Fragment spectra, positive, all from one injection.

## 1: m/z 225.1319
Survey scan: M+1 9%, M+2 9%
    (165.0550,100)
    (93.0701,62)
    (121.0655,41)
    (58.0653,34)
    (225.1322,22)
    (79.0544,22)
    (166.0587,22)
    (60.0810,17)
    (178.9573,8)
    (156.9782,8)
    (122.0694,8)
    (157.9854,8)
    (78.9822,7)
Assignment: Ion formula C12H18NO3+; adduct and structure open. The selected precursor is its M+1 isotope peak. RT = 1.9 min CE 30.

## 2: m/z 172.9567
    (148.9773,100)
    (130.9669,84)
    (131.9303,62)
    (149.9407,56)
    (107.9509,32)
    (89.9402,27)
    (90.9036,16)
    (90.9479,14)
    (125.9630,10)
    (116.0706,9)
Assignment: Reads as inorganic or metal-containing ion. The spectrum may be mixed. RT = 1.9 min CE 30.

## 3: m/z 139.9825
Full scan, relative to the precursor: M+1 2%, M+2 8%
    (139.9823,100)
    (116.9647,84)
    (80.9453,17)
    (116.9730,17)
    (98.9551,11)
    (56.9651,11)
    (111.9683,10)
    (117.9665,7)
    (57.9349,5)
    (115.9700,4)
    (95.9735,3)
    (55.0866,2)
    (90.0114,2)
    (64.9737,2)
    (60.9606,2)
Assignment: Reads as inorganic or metal-containing ion. RT = 1.9 min CE 30.

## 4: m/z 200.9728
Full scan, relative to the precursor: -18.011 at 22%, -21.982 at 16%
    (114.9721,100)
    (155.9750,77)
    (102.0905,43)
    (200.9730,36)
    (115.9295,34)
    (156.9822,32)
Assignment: Reads as inorganic or metal-containing ion. RT = 1.9 min CE 30.

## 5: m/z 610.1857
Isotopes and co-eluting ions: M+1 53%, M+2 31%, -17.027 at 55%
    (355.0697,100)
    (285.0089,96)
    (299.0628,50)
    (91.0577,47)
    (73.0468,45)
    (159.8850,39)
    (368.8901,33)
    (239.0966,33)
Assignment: Reads as siloxane background ion. RT = 1.9 min CE 30.

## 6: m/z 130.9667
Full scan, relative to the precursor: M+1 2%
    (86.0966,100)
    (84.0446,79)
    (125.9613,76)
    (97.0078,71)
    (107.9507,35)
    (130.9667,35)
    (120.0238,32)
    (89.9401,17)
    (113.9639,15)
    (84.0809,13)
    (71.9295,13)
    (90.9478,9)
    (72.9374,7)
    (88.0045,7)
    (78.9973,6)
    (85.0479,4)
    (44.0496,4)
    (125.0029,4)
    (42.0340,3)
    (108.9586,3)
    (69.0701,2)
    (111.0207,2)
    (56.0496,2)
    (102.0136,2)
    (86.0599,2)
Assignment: No formula scored well. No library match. RT = 1.9 min CE 30.

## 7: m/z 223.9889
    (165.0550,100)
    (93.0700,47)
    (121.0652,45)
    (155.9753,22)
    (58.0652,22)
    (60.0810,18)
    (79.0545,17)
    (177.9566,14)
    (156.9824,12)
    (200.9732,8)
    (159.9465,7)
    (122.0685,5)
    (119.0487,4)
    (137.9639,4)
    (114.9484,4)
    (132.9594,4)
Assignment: No formula scored well. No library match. The spectrum may be mixed. RT = 1.9 min CE 30.

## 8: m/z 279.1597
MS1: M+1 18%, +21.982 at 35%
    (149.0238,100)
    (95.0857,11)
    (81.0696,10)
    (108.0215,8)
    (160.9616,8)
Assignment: Likely formula C16H22O4 ([M+H]+, ion C16H23O4+). Class: Benzene and substituted derivatives. RT = 1.9 min CE 30.
Possible structures for C16H22O4 [M+H]+ (probability): Dibutyl phthalate, CCCCOC(=O)c1ccccc1C(=O)OCCCC 0.30 | Diisobutyl phthalate, CC(C)COC(=O)c1ccccc1C(=O)OCC(C)C 0.04 | Octyl hydrogen phthalate, CCCCCCCCOC(=O)c1ccccc1C(=O)O 0.03 | not listed 0.63
Annotated peaks: m/z 81.0696 C6H9+ | m/z 95.0857 C7H11+ | m/z 149.0238 C8H5O3+

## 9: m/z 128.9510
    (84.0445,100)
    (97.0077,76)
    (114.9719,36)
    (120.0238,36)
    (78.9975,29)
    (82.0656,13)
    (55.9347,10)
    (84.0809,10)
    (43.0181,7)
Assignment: Ion formula probably C2H3Cl2O2+. The call may need more than this one scan. Some main peaks are unassigned, so the spectrum may be mixed. RT = 1.9 min CE 30.

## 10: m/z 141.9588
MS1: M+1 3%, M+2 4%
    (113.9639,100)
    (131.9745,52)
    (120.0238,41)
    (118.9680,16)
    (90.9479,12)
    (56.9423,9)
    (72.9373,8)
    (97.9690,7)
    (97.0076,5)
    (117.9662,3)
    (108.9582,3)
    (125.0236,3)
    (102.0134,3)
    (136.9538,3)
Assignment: Reads as inorganic or metal-containing ion. RT = 1.9 min CE 30.

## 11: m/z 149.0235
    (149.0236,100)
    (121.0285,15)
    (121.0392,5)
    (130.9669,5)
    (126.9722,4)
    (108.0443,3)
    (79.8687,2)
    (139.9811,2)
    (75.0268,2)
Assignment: Ion formula probably C8H5O3+. Possibly formed in the source. The spectrum may be mixed. RT = 1.9 min CE 30.

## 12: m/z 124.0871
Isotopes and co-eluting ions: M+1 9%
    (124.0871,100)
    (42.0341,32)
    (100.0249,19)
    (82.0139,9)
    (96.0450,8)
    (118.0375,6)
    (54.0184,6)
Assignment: Ion formula probably C6H10N3+. RT = 1.9 min CE 30.

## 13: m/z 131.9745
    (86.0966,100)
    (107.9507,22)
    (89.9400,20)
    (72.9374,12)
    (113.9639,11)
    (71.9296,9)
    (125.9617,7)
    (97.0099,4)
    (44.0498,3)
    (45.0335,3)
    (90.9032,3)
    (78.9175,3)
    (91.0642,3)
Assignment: Reads as inorganic or metal-containing ion. The spectrum may be mixed. RT = 1.9 min CE 30.

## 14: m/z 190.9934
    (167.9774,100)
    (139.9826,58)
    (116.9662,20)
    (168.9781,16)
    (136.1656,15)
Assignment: Reads as inorganic or metal-containing ion. RT = 1.9 min CE 30.

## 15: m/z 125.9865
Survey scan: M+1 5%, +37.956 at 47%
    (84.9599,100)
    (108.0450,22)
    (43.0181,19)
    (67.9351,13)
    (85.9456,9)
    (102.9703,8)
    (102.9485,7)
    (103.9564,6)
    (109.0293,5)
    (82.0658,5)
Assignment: Reads as inorganic or metal-containing ion. RT = 1.9 min CE 30.

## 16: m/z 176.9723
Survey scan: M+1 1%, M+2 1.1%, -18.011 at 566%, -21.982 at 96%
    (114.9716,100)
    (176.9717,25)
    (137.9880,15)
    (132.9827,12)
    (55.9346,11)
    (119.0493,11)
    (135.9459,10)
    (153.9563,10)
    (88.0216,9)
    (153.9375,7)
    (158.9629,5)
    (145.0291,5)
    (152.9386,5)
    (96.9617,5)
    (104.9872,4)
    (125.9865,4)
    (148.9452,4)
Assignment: Reads as inorganic or metal-containing ion. RT = 1.9 min CE 30.

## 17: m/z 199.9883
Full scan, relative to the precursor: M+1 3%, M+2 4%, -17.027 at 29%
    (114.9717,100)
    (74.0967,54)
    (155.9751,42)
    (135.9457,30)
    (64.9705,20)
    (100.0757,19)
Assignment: Reads as metal adduct ion. RT = 1.9 min CE 30.

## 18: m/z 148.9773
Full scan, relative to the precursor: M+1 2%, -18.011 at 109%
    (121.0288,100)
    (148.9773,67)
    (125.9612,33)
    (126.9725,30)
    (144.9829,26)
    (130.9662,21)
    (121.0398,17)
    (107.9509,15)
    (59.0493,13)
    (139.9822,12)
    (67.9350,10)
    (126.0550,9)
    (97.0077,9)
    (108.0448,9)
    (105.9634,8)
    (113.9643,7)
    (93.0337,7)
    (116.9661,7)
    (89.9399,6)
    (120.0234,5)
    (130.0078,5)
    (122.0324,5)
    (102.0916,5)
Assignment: Likely iron adduct ion: FeC3H6N2Na+. This scan alone may not settle the call. RT = 1.9 min CE 30.

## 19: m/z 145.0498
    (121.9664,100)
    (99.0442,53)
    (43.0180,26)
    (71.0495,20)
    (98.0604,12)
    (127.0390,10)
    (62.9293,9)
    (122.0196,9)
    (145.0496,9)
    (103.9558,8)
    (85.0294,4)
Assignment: Ion formula C6H9O4+; adduct and structure open. Some main peaks are unassigned, so the spectrum may be mixed. The spectrum may be mixed. RT = 1.9 min CE 30.

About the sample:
Source: Chryseobacterium timonianum
Acquired on: Thermo Orbitrap Exploris 120
Material: sterilized milk culture
Strain: isolate G5
Group: psychrophile
Treatment: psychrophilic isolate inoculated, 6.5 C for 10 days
Method: positive ion mode
Run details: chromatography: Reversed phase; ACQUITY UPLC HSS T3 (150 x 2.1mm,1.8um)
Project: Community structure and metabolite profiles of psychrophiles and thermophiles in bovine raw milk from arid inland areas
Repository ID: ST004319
